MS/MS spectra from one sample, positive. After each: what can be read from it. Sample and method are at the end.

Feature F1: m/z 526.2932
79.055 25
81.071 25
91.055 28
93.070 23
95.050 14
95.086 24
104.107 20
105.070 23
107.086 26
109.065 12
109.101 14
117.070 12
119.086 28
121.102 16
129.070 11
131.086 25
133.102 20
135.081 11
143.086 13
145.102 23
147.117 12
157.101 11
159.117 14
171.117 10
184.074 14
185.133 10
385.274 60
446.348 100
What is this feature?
Tentative composition C27H45NO7P+. Confidence 0.89. Retention 10.0 min.
Annotated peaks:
385.274: C25H37O3+
185.133: C14H17+
184.074: C5H15NO4P+
171.117: C13H15+
159.117: C12H15+
157.101: C12H13+
147.117: C11H15+
143.086: C11H11+
135.081: C9H11O+
131.086: C10H11+
129.070: C10H9+
121.102: C9H13+
119.086: C9H11+
117.070: C9H9+
109.101: C8H13+
109.065: C7H9O+
107.086: C8H11+
105.070: C8H9+
104.107: C5H14NO+
95.086: C7H11+
95.050: C6H7O+
93.070: C7H9+
91.055: C7H7+
81.071: C6H9+
79.055: C6H7+

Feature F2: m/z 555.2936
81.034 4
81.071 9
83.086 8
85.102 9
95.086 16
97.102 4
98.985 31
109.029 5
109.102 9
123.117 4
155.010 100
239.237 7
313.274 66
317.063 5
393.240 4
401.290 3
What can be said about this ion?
Probably LPI 16:0, C25H49O12P, as [M+H-H2O]+. Confidence 0.83. Retention 10.2 min.
Annotated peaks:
317.063: C9H18O10P+
313.274: C19H37O3+
239.237: C16H31O+
155.010: C3H8O5P+
109.102: C8H13+
109.029: C6H5O2+
98.985: H4O4P+
97.102: C7H13+
95.086: C7H11+
85.102: C6H13+
83.086: C6H11+
81.071: C6H9+
81.034: C5H5O+

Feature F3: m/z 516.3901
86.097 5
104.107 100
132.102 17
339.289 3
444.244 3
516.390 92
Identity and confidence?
Tentatively LDGCC 18:1, CCCCCCCCC=CCCCCCCCC(=O)OCC(O)COC(OCC[N+](C)(C)C)C(=O)[O-] or a related isomer (C28H53NO7, [M+H]+). Confidence 0.62. Retention 10.4 min.
Annotated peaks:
516.390: C28H54NO7+ precursor
132.102: C6H14NO2+
104.107: C5H14NO+
86.097: C5H12N+
Candidates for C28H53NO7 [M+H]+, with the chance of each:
LDGCC 18:1, CCCCCCCCC=CCCCCCCCC(=O)OCC(O)COC(OCC[N+](C)(C)C)C(=O)[O-] 0.62
none of these 0.38

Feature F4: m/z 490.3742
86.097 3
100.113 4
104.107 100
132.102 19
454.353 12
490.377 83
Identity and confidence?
Likely LDGCC 16:0, CCCCCCCCCCCCCCCC(=O)OCC(O)COC(OCC[N+](C)(C)C)C(=O)[O-] or a close isomer (C26H51NO7, [M+H]+). Confidence 0.83. Retention 10.4 min.
Annotated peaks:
490.377: C26H52NO7+ precursor
454.353: C26H48NO5+ (loss of 2 H2O)
132.102: C6H14NO2+
104.107: C5H14NO+
Candidates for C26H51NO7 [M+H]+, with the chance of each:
LDGCC 16:0, CCCCCCCCCCCCCCCC(=O)OCC(O)COC(OCC[N+](C)(C)C)C(=O)[O-] 0.83
none of these 0.17

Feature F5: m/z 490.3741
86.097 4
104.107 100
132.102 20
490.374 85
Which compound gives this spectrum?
Likely LDGCC 16:0, CCCCCCCCCCCCCCCC(=O)OCC(O)COC(OCC[N+](C)(C)C)C(=O)[O-] or a close isomer (C26H51NO7, [M+H]+). Confidence 0.84. Retention 10.3 min.
Annotated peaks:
490.374: C26H52NO7+ precursor
132.102: C6H14NO2+
104.107: C5H14NO+
Candidates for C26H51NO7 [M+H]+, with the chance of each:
LDGCC 16:0, CCCCCCCCCCCCCCCC(=O)OCC(O)COC(OCC[N+](C)(C)C)C(=O)[O-] 0.84
none of these 0.16

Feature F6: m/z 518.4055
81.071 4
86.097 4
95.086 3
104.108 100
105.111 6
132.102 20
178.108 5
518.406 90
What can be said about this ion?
Tentatively LDGCC 18:0, CCCCCCCCCCCCCCCCCC(=O)OCC(O)COC(OCC[N+](C)(C)C)C(=O)[O-] or a related isomer (C28H55NO7, [M+H]+). Confidence 0.58. Retention 10.5 min.
Annotated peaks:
518.406: C28H56NO7+ precursor
178.108: C7H16NO4+
132.102: C6H14NO2+
104.108: C5H14NO+
86.097: C5H12N+
Candidates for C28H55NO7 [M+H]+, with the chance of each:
LDGCC 18:0, CCCCCCCCCCCCCCCCCC(=O)OCC(O)COC(OCC[N+](C)(C)C)C(=O)[O-] 0.58
none of these 0.42

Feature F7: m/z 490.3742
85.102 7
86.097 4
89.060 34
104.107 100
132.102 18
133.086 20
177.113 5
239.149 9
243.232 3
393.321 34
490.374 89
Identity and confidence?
Likely LDGCC 16:0, CCCCCCCCCCCCCCCC(=O)OCC(O)COC(OCC[N+](C)(C)C)C(=O)[O-] or a close isomer (C26H51NO7, [M+H]+). Confidence 0.76. Retention 10.5 min.
Annotated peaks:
490.374: C26H52NO7+ precursor
393.321: C21H45O6+ (loss of C5H7NO)
239.149: C10H23O6+
132.102: C6H14NO2+
104.107: C5H14NO+
85.102: C6H13+

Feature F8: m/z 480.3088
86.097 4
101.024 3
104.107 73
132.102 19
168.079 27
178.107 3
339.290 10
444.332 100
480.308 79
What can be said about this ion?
Composition C23H47NO7P+; not identified further. A better scan would help confirm this. Confidence 0.96. Retention 10.2 min.
Annotated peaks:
480.308: C23H47NO7P+ precursor
339.290: C21H39O3+
168.079: C5H15NO3P+
132.102: C6H14NO2+
104.107: C5H14NO+
86.097: C5H12N+

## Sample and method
Source given for the study: environmental samples
Mass spectrometer: Q Exactive
Preparation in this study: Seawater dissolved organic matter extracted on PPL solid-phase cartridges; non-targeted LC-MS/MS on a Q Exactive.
Extract: PPL solid-phase extraction
Material: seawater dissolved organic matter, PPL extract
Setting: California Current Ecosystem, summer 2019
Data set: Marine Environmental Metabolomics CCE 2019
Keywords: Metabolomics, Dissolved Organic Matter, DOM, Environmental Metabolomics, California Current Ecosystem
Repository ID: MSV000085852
